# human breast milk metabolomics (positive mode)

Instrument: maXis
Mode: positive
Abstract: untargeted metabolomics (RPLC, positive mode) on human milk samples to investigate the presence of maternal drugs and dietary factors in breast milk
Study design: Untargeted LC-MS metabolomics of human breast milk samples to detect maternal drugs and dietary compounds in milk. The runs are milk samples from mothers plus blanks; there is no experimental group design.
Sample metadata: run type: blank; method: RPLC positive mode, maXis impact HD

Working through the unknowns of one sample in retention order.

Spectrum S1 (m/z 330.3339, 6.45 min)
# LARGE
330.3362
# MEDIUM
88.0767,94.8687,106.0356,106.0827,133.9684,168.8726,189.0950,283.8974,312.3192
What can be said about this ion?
Tentative composition C20H44NO2+. This scan alone may not settle the call. Some main peaks are unassigned, so the spectrum may be mixed.

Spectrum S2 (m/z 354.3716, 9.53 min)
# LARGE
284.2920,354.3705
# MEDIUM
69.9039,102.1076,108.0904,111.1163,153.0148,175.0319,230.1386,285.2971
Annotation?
By mass alone: 111.1163 C8H15+.

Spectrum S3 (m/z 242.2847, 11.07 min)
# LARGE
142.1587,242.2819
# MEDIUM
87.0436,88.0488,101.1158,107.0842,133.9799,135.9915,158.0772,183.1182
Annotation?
By mass alone: 142.1587 C9H20N+. Candidate ion formulas, none certain: C16H36N+ (27% of fragment height).

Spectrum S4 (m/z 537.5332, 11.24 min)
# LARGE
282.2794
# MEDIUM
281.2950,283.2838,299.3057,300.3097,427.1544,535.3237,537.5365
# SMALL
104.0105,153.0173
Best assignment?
[M+H]+ of C34H68N2O2; a weak lead is N-[2-(hexadecanoylamino)ethyl]hexadecanamide, CCCCCCCCCCCCCCCC(=O)NCCNC(=O)CCCCCCCCCCCCCCC or something close to it. This scan alone may not settle the call.
Annotated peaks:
  537.5365 C34H69N2O2+ precursor
  299.3057 C18H39N2O+
  282.2794 C18H36NO+
  281.2950 C18H37N2+
Candidates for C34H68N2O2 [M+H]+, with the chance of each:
  0.70 N-[2-(hexadecanoylamino)ethyl]hexadecanamide, CCCCCCCCCCCCCCCC(=O)NCCNC(=O)CCCCCCCCCCCCCCC
  0.30 none of these
